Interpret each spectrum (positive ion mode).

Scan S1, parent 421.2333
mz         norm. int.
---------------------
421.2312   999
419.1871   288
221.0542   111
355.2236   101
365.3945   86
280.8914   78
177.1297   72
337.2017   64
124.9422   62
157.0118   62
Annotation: Tentative composition C18H39NaO7P+. RT = 455 s

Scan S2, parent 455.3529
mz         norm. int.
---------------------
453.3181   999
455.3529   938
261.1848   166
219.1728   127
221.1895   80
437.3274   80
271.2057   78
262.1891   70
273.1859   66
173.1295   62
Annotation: Tentative composition C30H47O3+. RT = 462 s

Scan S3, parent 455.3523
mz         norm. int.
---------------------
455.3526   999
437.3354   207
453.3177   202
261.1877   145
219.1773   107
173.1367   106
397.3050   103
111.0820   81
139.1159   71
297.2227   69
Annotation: Composition C30H47O3+; not identified further. RT = 463 s

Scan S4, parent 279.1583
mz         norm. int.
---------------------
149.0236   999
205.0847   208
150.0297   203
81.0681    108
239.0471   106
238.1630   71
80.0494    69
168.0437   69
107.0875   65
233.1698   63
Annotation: Tentatively Dibutyl phthalate, CCCCOC(=O)c1ccccc1C(=O)OCCCC or a related isomer (C16H22O4, [M+H]+). Likely class: Benzene and substituted derivatives. RT = 465 s.
Ranked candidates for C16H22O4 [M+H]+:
  25% Dibutyl phthalate, CCCCOC(=O)c1ccccc1C(=O)OCCCC
  3% Diisobutyl phthalate, CC(C)COC(=O)c1ccccc1C(=O)OCC(C)C
  72% none of these
Fragment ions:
  205.0847 C12H13O3+ (loss of C4H10O)
  149.0236 C8H5O3+

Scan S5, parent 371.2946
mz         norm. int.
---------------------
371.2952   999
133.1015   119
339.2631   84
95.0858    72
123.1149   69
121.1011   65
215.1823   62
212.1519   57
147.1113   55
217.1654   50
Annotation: Composition C25H39O2+; not identified further. RT = 466 s

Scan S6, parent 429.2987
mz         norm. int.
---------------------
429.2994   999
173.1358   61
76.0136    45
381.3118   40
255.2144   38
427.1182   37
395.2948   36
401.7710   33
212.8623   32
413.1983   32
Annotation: Composition C25H42NaO4+; not identified further. This ion alone may not settle the call. RT = 467 s

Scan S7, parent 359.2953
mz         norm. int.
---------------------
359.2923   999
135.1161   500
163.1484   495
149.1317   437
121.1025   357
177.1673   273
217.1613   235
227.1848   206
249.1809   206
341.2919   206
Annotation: Composition C24H39O2+; not identified further. Much of the strong signal is not assigned to this ion. RT = 468 s

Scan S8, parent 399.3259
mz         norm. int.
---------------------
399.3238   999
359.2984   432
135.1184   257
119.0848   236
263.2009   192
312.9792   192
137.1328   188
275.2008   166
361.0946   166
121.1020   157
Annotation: Tentative composition C27H43O2+. Much of the strong signal is not assigned to this ion. RT = 468 s

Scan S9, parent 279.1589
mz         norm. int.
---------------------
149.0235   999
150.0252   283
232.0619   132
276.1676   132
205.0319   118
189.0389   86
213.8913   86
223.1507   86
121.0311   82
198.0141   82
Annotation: Tentatively Dibutyl phthalate, CCCCOC(=O)c1ccccc1C(=O)OCCCC or a related isomer (C16H22O4, [M+H]+). RT = 468 s.
Ranked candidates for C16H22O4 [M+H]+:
  20% Dibutyl phthalate, CCCCOC(=O)c1ccccc1C(=O)OCCCC
  6% 2-O-butan-2-yl 1-O-butyl benzene-1,2-dicarboxylate, CCCCOC(=O)c1ccccc1C(=O)OC(C)CC
  3% Butyl isobutyl phthalate, CCCCOC(=O)c1ccccc1C(=O)OCC(C)C
  3% Octyl hydrogen phthalate, CCCCCCCCOC(=O)c1ccccc1C(=O)O
  68% none of these
Fragment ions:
  149.0235 C8H5O3+

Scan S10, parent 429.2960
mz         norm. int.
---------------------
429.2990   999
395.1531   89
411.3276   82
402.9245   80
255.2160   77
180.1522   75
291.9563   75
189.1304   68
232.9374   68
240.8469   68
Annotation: Tentative composition C25H42NaO4+. This ion alone may not settle the call. RT = 469 s

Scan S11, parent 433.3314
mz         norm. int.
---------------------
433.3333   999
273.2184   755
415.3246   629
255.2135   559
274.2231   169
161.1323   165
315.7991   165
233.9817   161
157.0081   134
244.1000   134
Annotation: Composition C27H45O4+; not identified further. Much of the strong signal is not assigned to this ion. RT = 475 s

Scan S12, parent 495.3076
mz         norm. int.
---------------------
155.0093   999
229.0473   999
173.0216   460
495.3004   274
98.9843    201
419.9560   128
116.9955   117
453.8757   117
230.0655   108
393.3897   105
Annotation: Tentative composition C24H48O8P+. RT = 485 s.
Fragment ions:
  229.0473 C6H14O7P+
  173.0216 C3H10O6P+
  98.9843 H4O4P+

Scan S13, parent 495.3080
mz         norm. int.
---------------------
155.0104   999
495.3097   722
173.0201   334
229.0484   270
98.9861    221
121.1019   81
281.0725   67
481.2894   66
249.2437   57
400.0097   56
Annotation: Tentatively the lipid LPG O-18:2 (C24H47O8P, [M+H]+). RT = 486 s.
Fragment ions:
  495.3097 C24H48O8P+ precursor
  173.0201 C3H10O6P+
  155.0104 C3H8O5P+
  121.1019 C9H13+

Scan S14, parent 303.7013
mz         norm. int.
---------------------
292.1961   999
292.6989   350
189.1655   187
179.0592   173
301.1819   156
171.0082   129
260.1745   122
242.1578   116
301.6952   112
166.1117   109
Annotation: No confident match or formula. RT = 488 s

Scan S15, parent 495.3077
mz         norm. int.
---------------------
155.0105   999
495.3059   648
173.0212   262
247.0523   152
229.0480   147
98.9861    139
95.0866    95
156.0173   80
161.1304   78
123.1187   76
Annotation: Tentative composition C24H48O8P+. Likely class: Glycerophospholipids. RT = 488 s.
Fragment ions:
  495.3059 C24H48O8P+ precursor
  229.0480 C6H14O7P+
  173.0212 C3H10O6P+
  155.0105 C3H8O5P+
  95.0866 C7H11+

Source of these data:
Source: Mus musculus
Acquired on: maXis
Study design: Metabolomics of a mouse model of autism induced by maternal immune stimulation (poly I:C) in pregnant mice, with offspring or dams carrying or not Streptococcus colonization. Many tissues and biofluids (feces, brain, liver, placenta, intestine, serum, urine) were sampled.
Run details: material: cecum
Title: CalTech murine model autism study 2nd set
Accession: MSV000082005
